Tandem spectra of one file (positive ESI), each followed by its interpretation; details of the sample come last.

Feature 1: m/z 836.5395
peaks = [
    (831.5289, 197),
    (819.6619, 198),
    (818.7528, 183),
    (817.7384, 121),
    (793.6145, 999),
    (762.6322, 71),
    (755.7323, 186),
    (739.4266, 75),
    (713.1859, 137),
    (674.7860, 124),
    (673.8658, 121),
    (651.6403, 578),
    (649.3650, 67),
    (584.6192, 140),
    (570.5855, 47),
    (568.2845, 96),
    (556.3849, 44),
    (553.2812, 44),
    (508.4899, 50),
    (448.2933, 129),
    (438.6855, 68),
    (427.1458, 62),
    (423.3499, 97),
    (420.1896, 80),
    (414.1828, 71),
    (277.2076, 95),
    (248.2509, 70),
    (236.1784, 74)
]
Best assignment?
Ion formula C46H79NO10P+; adduct and structure open. A better scan would help confirm this. It comes off at 3976 s.

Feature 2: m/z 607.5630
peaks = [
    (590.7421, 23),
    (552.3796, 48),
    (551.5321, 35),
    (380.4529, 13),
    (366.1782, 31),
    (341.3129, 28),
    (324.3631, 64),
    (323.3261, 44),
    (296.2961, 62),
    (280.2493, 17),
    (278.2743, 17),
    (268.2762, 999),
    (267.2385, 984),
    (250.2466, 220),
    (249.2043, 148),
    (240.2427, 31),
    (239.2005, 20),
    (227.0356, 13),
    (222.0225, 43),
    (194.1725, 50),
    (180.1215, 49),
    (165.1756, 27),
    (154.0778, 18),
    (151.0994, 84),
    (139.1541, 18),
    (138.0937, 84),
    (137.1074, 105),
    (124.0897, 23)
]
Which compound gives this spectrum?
Ion formula C39H75O4+; adduct and structure open. A better scan would help confirm this. Some main peaks are unassigned, so the spectrum may be mixed. It comes off at 3915 s.

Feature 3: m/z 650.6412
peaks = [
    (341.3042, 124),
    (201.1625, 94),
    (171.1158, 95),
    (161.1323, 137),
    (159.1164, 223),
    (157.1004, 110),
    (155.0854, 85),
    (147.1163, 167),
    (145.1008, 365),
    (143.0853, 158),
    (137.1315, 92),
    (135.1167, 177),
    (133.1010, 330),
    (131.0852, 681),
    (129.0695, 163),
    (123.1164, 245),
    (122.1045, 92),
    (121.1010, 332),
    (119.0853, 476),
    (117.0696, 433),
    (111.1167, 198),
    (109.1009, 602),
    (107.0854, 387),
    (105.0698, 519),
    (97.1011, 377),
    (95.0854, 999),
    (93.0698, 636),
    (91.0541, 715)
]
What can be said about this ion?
Tentative composition C42H84NO3+. This ion alone may not settle the call. (p = 0.68). It comes off at 3941 s.
Fragment ions: 341.3042 C21H41O3+ | 201.1625 C15H21+ | 171.1158 C13H15+ | 161.1323 C12H17+ | 159.1164 C12H15+ | 157.1004 C12H13+ | 147.1163 C11H15+ | 145.1008 C11H13+ | 143.0853 C11H11+ | 137.1315 C10H17+ | 135.1167 C10H15+ | 133.1010 C10H13+ | 131.0852 C10H11+ | 129.0695 C10H9+ | 123.1164 C9H15+ | 121.1010 C9H13+ | 119.0853 C9H11+ | 117.0696 C9H9+ | 111.1167 C8H15+ | 109.1009 C8H13+ | 107.0854 C8H11+ | 105.0698 C8H9+ | 97.1011 C7H13+ | 95.0854 C7H11+ | 93.0698 C7H9+ | 91.0541 C7H7+

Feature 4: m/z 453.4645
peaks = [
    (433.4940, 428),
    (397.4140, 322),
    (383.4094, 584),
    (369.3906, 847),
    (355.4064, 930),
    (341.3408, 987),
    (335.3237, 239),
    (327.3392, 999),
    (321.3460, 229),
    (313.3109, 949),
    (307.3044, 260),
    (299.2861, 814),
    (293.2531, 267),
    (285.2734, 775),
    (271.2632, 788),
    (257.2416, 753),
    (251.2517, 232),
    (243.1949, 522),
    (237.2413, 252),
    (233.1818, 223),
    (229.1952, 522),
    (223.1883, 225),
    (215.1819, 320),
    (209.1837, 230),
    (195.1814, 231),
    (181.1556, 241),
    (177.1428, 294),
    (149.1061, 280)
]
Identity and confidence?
Tentative composition C30H61O2+. Some main peaks are unassigned, so the spectrum may be mixed. It comes off at 3952 s.

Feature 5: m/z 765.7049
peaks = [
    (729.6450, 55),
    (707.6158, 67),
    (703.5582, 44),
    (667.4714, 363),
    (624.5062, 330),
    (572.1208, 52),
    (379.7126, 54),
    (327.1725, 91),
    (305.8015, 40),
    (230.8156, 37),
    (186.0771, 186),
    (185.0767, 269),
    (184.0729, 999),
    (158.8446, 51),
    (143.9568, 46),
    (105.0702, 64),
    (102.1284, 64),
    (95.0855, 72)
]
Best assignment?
Fragments with one fitting formula: 105.0702 C8H9+, 95.0855 C7H11+. It comes off at 3979 s.

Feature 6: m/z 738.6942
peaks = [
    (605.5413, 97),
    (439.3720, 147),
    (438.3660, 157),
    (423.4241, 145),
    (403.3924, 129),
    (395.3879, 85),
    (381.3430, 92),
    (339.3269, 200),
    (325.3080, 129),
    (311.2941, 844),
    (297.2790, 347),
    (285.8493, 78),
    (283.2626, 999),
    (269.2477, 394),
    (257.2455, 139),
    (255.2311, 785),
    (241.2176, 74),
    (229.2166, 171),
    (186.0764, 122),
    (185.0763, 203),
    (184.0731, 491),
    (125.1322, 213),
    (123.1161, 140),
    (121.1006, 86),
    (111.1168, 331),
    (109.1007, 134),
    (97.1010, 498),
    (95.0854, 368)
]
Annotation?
Ranked ion formulas (unconfirmed): C46H92NO5+ 0.76. If right, neutral C46H88O5, [M+NH4]+. Under C46H92NO5+: assigned ions: 403.3924 C28H51O+, 395.3879 C26H51O2+, 325.3080 C21H41O2+, 311.2941 C20H39O2+, 297.2790 C19H37O2+, 283.2626 C18H35O2+, 269.2477 C17H33O2+, 255.2311 C16H31O2+, 229.2166 C14H29O2+, 125.1322 C9H17+, 123.1161 C9H15+, 121.1006 C9H13+, 111.1168 C8H15+, 109.1007 C8H13+, 97.1010 C7H13+, 95.0854 C7H11+. It comes off at 4003 s.

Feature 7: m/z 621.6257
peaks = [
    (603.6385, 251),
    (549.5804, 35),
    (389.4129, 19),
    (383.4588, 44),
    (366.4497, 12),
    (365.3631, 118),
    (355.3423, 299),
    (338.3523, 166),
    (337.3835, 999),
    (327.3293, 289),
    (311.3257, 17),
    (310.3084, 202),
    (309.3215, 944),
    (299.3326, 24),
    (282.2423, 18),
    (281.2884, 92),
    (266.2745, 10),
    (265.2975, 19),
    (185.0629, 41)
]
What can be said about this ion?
Ion C40H81N2O2+, likely [M+H]+ of C40H80N2O2; structure open. A better scan would help confirm this. (p = 0.92). It comes off at 3893 s.
Fragment ions: 337.3835 C24H49+ | 310.3084 C20H40NO+
Chance of each structure for C40H80N2O2 [M+H]+: CCCCCCCCCCCCCCCCCCCC(=O)NCCNC(=O)CCCCCCCCCCCCCCCCC (in silico) 19% | something else 81%

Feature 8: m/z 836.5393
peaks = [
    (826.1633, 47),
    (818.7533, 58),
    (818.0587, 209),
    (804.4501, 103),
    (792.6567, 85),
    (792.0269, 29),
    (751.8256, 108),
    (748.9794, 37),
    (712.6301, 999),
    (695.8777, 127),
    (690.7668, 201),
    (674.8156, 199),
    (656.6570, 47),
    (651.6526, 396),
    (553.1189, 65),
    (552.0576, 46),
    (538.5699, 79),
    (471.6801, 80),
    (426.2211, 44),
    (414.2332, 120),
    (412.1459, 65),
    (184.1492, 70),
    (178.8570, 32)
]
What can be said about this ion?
Ion formula C46H79NO10P+; adduct and structure open. A better scan would help confirm this. It comes off at 3905 s.

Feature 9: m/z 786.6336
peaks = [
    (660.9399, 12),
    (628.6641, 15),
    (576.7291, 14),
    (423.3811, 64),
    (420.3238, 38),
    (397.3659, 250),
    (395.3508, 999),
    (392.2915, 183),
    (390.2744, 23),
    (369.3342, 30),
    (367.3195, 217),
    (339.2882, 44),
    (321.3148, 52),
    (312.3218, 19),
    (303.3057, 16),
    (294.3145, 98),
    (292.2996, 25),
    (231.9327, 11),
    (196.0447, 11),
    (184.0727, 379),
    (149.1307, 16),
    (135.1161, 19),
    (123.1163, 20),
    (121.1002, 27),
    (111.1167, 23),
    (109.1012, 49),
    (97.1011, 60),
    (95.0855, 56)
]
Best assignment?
A weak lead: PE O-40:2, C45H88NO7P, [M+H]+. (p = 0.60). It comes off at 3874 s.
Fragment ions: 423.3811 C27H51O3+ | 397.3659 C25H49O3+ | 395.3508 C25H47O3+ | 392.2915 C20H43NO4P+ | 367.3195 C23H43O3+ | 339.2882 C21H39O3+ | 321.3148 C22H41O+ | 294.3145 C20H40N+ | 184.0727 C5H15NO4P+ | 109.1012 C8H13+ | 97.1011 C7H13+ | 95.0855 C7H11+

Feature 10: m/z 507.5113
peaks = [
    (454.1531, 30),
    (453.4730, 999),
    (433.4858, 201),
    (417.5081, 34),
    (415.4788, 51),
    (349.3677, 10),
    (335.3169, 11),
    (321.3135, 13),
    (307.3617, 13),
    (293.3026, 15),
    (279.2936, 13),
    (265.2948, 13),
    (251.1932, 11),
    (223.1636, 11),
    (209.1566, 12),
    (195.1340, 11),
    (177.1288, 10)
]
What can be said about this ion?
Tentative composition C34H67O2+. A better scan would help confirm this. It comes off at 3952 s.

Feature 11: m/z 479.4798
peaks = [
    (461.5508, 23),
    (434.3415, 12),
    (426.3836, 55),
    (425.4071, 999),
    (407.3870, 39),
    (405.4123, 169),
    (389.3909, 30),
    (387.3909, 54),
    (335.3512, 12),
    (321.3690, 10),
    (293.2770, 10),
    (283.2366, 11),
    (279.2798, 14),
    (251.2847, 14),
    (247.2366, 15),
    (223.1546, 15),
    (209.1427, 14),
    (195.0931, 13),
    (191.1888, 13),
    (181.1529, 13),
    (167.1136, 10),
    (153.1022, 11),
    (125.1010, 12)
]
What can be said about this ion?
Ion formula C32H63O2+; adduct and structure open. A better scan would help confirm this. Some main peaks are unassigned, so the spectrum may be mixed. It comes off at 3938 s.

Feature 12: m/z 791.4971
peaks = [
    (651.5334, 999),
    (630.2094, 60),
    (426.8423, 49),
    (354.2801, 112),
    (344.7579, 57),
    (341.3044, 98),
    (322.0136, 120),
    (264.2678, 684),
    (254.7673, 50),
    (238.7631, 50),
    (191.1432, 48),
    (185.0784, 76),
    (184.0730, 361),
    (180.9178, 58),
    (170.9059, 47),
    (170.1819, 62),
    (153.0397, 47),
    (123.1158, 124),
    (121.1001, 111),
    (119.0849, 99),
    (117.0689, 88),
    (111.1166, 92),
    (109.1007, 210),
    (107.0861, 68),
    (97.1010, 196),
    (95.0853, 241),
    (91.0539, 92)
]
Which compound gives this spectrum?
Fragments with one fitting formula: 123.1158 C9H15+, 121.1001 C9H13+, 119.0849 C9H11+, 117.0689 C9H9+, 111.1166 C8H15+, 109.1007 C8H13+, 107.0861 C8H11+, 97.1010 C7H13+, 95.0853 C7H11+, 91.0539 C7H7+. It comes off at 3918 s.

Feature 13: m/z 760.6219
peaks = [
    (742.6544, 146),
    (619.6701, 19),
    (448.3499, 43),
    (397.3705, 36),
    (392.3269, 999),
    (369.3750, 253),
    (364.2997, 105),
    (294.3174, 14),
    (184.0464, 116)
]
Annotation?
Ion C43H87NO7P+, likely [M+H]+ of C43H86NO7P; structure open. A better scan would help confirm this. (p = 0.92). It comes off at 3875 s.
Fragment ions: 392.3269 C21H47NO3P+ | 364.2997 C26H38N+

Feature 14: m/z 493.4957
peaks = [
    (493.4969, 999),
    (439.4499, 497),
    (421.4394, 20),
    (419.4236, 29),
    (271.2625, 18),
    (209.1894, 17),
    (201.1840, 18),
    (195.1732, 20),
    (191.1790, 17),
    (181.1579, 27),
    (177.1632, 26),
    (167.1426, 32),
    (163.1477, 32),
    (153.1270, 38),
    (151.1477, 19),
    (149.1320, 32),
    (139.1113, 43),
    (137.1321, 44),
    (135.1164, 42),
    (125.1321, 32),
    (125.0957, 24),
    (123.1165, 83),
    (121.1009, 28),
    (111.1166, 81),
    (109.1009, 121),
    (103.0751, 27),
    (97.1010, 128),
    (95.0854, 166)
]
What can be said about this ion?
Tentative composition C33H65O2+. This ion alone may not settle the call. (p = 0.64). It comes off at 3891 s.
Fragment ions: 493.4969 C33H65O2+ (precursor) | 439.4499 C29H59O2+ (C4H6 lost) | 421.4394 C29H57O+ (C4H8O lost) | 419.4236 C29H55O+ (C4H10O lost) | 181.1579 C12H21O+ | 177.1632 C13H21+ | 167.1426 C11H19O+ | 163.1477 C12H19+ | 153.1270 C10H17O+ | 149.1320 C11H17+ | 139.1113 C9H15O+ | 137.1321 C10H17+ | 135.1164 C10H15+ | 125.1321 C9H17+ | 125.0957 C8H13O+ | 123.1165 C9H15+ | 121.1009 C9H13+ | 111.1166 C8H15+ | 109.1009 C8H13+ | 103.0751 C5H11O2+ | 97.1010 C7H13+ | 95.0854 C7H11+

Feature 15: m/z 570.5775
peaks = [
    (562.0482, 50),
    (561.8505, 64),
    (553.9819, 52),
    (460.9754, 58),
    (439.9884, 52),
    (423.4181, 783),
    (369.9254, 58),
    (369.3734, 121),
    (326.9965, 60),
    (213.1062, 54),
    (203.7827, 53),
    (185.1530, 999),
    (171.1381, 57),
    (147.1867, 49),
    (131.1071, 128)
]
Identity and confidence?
Fragments with one fitting formula: 171.1381 C10H19O2+, 131.1071 C7H15O2+. Ranked ion formulas (unconfirmed): C36H76NO3+ 0.43. It comes off at 3960 s.

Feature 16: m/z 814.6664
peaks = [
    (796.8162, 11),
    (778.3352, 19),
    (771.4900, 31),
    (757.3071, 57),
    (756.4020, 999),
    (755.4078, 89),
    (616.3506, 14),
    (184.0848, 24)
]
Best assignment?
Tentative composition C54H88NO4+. A better scan would help confirm this. Some main peaks are unassigned, so the spectrum may be mixed. It comes off at 3939 s.

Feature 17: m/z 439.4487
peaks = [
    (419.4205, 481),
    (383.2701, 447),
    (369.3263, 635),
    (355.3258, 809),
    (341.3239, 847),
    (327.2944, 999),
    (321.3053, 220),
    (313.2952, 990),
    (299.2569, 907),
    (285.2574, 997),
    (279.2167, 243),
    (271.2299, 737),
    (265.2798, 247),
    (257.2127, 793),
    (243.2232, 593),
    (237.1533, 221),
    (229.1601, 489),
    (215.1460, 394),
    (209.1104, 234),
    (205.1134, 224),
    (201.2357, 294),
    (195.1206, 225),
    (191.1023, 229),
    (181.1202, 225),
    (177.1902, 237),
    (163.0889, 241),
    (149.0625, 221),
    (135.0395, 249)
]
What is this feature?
Ion formula C29H59O2+; adduct and structure open. A better scan would help confirm this. Some main peaks are unassigned, so the spectrum may be mixed. It comes off at 3894 s.

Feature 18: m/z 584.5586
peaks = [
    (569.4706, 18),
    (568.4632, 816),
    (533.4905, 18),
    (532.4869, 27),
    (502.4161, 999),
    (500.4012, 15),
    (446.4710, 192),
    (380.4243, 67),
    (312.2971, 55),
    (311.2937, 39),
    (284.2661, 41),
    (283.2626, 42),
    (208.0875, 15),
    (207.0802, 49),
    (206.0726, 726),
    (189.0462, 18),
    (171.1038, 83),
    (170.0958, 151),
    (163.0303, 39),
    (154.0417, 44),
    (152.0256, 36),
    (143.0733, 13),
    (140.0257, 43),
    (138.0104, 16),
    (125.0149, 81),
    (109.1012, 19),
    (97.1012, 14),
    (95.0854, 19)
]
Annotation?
Tentative composition C36H74NO4+. Some main peaks are unassigned, so the spectrum may be mixed. It comes off at 3995 s.

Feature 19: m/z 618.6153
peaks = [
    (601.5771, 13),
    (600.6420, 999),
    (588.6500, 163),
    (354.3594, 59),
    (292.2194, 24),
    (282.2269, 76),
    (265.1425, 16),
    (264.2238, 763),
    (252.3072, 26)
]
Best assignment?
Ion formula C41H80NO2+; adduct and structure open. A better scan would help confirm this. Some main peaks are unassigned, so the spectrum may be mixed. It comes off at 3887 s.

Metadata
Source: Mus musculus
MS platform: LTQ Orbitrap Velos
Strain: C57BL/6J
Treatment: wild-type West Nile virus
Extract: MPLEx chloroform/methanol, lipid phase
Time: 1 days
Method: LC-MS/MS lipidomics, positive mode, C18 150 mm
Material: brain cortex
Title: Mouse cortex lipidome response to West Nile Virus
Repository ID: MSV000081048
